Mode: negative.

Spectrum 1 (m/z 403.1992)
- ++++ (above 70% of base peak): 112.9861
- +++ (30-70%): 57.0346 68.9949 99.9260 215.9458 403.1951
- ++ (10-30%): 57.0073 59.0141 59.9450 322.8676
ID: Small ions: 59.0141 C2H3O2-, 57.0346 C3H5O-. No formula scored well. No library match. The spectrum may be mixed. RT = 2.9 min CE 28.

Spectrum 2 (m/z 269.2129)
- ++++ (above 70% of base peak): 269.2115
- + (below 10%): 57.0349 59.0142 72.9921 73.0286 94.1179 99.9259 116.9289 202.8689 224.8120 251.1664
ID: Best ion formula, uncertain: C16H29O3-. The spectrum may be mixed. RT = 2.9 min CE 28.

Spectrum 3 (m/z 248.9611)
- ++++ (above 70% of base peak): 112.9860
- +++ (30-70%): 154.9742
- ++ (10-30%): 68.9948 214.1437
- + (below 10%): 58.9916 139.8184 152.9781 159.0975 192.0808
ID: Reads as inorganic or metal-containing ion. RT = 2.9 min CE 28.

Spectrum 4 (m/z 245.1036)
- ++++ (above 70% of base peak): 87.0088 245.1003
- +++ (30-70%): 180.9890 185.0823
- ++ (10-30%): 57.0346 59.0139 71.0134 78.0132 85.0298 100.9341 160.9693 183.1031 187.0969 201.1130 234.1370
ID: Mass differences fit C2H4O2 to 185.0823. Small ions: 87.0088 C3H3O3-, 85.0298 C4H5O2-, 71.0134 C3H3O2-, 59.0139 C2H3O2-, 57.0346 C3H5O-. No formula scored well. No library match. The spectrum may be mixed. RT = 2.9 min CE 28.

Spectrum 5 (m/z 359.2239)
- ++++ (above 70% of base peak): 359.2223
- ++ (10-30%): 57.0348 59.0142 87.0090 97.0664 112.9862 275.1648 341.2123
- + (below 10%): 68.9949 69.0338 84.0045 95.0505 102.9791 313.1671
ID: A weak lead: FA 22:6;O2, C22H32O4, [M-H]-. This scan alone may not settle the call. RT = 2.9 min CE 28.
Annotated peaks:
57.0348 C3H5O-
59.0142 C2H3O2-
69.0338 C4H5O-
87.0090 C3H3O3-
95.0505 C6H7O-
97.0664 C6H9O-
275.1648 C17H23O3- (C5H8O lost)
341.2123 C22H29O3- (H2O lost)
359.2223 C22H31O4- precursor

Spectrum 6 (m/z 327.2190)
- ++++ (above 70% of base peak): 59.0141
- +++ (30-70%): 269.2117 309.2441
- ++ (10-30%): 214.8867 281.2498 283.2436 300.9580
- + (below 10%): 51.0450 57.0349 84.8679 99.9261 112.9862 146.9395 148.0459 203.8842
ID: Best ion formula, uncertain: C18H31O5-. This scan alone may not settle the call. The spectrum may be mixed. RT = 2.9 min CE 28.
Annotated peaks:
57.0349 C3H5O-
59.0141 C2H3O2-
269.2117 C16H29O3- (C2H2O2 lost)

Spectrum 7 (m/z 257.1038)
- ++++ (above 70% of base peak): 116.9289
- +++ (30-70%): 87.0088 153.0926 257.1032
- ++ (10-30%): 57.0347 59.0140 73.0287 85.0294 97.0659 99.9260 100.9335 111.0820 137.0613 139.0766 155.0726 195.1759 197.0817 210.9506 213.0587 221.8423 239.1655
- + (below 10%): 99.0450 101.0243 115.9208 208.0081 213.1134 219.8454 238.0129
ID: Best ion formula, uncertain: C12H17O6-. This scan alone may not settle the call. The spectrum may be mixed. RT = 2.9 min CE 28.
Annotated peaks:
57.0347 C3H5O-
59.0140 C2H3O2-
73.0287 C3H5O2-
85.0294 C4H5O2-
87.0088 C3H3O3-
97.0659 C6H9O-
99.0450 C5H7O2-
101.0243 C4H5O3-
111.0820 C7H11O-
137.0613 C8H9O2-
139.0766 C8H11O2-
153.0926 C9H13O2-
155.0726 C8H11O3-
197.0817 C10H13O4- (C2H4O2 lost)
213.1134 C11H17O4- (CO2 lost)
257.1032 C12H17O6- precursor

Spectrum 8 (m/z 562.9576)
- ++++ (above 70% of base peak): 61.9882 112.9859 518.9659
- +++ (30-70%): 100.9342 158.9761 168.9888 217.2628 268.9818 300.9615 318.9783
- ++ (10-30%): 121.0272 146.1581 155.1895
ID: Reads as inorganic or metal-containing ion. RT = 2.9 min CE 28.

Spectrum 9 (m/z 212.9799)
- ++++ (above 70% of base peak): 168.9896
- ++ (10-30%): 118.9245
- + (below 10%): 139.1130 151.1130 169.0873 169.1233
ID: [M-H]- of C4HF7O2; probably PFBA, O=C(O)C(F)(F)C(F)(F)C(F)(F)F or a near isomer. Likely class: Alkyl halides. RT = 2.9 min CE 28.
Annotated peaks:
168.9896 C3F7- (CO2 lost)
Candidates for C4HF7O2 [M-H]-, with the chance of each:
0.48 PFBA, O=C(O)C(F)(F)C(F)(F)C(F)(F)F
0.52 none of these

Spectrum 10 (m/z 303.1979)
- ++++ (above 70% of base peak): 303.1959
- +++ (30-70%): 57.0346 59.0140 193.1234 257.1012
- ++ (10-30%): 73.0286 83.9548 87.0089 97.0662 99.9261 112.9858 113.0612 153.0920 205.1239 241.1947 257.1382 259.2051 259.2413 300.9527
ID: Best ion formula, uncertain: C19H27O3-. This scan alone may not settle the call. The spectrum may be mixed. RT = 2.9 min CE 28.
Annotated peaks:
57.0346 C3H5O-
59.0140 C2H3O2-
73.0286 C3H5O2-
87.0089 C3H3O3-
97.0662 C6H9O-
113.0612 C6H9O2-
153.0920 C9H13O2-
193.1234 C12H17O2-
205.1239 C13H17O2- (C6H10O lost)
303.1959 C19H27O3- precursor

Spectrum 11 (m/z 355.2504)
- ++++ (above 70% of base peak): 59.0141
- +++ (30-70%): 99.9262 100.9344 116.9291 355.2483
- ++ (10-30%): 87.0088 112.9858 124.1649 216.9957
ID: Best ion formula, uncertain: C20H35O5-. This scan alone may not settle the call. The spectrum may be mixed. RT = 2.9 min CE 28.

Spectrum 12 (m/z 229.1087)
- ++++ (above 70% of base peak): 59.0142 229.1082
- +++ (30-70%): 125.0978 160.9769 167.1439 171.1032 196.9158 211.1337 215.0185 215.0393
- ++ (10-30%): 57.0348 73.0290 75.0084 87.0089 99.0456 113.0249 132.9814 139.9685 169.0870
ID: Best ion formula, uncertain: C11H17O5-. The spectrum may be mixed. RT = 2.9 min CE 28.
Annotated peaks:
57.0348 C3H5O-
59.0142 C2H3O2-
73.0290 C3H5O2-
75.0084 C2H3O3-
87.0089 C3H3O3-
99.0456 C5H7O2-
113.0249 C5H5O3-
125.0978 C8H13O-
169.0870 C9H13O3- (C2H4O2 lost)
171.1032 C9H15O3- (C2H2O2 lost)
229.1082 C11H17O5- precursor

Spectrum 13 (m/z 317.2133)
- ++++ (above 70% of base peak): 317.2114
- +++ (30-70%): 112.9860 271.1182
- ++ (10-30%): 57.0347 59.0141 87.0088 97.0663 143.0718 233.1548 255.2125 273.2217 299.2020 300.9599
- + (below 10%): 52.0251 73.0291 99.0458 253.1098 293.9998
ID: Best ion formula, uncertain: C20H29O3-. The spectrum may be mixed. RT = 2.9 min CE 28.
Annotated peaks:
57.0347 C3H5O-
59.0141 C2H3O2-
73.0291 C3H5O2-
87.0088 C3H3O3-
97.0663 C6H9O-
99.0458 C5H7O2-
143.0718 C7H11O3-
233.1548 C15H21O2- (C5H8O lost)
255.2125 C19H27- (CH2O3 lost)
273.2217 C19H29O- (CO2 lost)
299.2020 C20H27O2- (H2O lost)
317.2114 C20H29O3- precursor

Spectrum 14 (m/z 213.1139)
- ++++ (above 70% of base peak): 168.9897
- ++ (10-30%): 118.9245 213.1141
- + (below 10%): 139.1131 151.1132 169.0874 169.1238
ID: Best ion formula, uncertain: C11H17O4-. This ion alone may not settle the call. Much of the strong signal is not assigned to this ion. The spectrum may be mixed. RT = 2.9 min CE 28.

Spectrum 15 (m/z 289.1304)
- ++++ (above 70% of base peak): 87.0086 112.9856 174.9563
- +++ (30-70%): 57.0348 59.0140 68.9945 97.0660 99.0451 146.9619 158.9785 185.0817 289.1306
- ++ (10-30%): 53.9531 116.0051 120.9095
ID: Probably not a sample metabolite as such: magnesium adduct ion, MgC12H24NO3Cl-. RT = 2.9 min CE 28.

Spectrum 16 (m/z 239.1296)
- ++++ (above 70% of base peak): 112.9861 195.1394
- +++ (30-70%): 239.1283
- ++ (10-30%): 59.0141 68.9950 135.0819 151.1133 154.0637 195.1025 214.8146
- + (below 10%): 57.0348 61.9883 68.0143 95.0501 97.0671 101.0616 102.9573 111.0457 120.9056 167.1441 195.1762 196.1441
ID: Best ion formula, uncertain: C13H19O4-. The spectrum may be mixed. RT = 2.9 min CE 28.
Annotated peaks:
57.0348 C3H5O-
59.0141 C2H3O2-
95.0501 C6H7O-
101.0616 C5H9O2-
111.0457 C6H7O2-
135.0819 C9H11O-
151.1133 C10H15O- (C3H4O3 lost)
154.0637 C8H10O3-•
167.1441 C11H19O- (C2O3 lost)
195.1025 C11H15O3- (C2H4O lost)
195.1394 C12H19O2- (CO2 lost)
239.1283 C13H19O4- precursor

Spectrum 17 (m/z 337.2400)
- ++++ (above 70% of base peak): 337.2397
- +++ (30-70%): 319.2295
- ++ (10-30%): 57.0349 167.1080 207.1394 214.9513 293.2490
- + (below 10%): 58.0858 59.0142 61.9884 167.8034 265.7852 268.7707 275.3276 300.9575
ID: Best ion formula, uncertain: C20H33O4-. RT = 3.0 min CE 28.
Annotated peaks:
57.0349 C3H5O-
59.0142 C2H3O2-
167.1080 C10H15O2-
207.1394 C13H19O2-
293.2490 C19H33O2- (CO2 lost)
319.2295 C20H31O3- (H2O lost)
337.2397 C20H33O4- precursor

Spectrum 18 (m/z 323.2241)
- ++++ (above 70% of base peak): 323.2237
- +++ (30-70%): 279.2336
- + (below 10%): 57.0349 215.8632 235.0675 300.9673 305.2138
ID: C19H31O4-; most likely C19H32O4 as [M-H]-. No structure assigned. RT = 3.0 min CE 28.
Annotated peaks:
57.0349 C3H5O-
279.2336 C18H31O2- (CO2 lost)
305.2138 C19H29O3- (H2O lost)
323.2237 C19H31O4- precursor
Candidates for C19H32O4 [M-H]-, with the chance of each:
0.24 Protolichesterinic acid, C=C1C(=O)OC(CCCCCCCCCCCCC)C1C(=O)O
0.76 none of these

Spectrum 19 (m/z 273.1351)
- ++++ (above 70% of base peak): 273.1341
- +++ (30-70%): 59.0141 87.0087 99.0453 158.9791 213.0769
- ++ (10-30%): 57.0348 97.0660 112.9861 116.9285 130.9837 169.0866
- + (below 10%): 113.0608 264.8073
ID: Best ion formula, uncertain: C13H21O6-. The spectrum may be mixed. RT = 3.0 min CE 28.
Annotated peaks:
57.0348 C3H5O-
59.0141 C2H3O2-
87.0087 C3H3O3-
97.0660 C6H9O-
99.0453 C5H7O2-
113.0608 C6H9O2-
169.0866 C9H13O3-
213.0769 C10H13O5- (C3H8O lost)
273.1341 C13H21O6- precursor

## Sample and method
Species: Mus musculus
Mass spectrometer: Thermo Q Exactive HF hybrid Orbitrap
Study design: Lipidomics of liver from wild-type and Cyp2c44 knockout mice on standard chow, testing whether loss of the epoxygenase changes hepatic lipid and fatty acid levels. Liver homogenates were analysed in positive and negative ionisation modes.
Medium: standard chow diet
Material: liver
Title: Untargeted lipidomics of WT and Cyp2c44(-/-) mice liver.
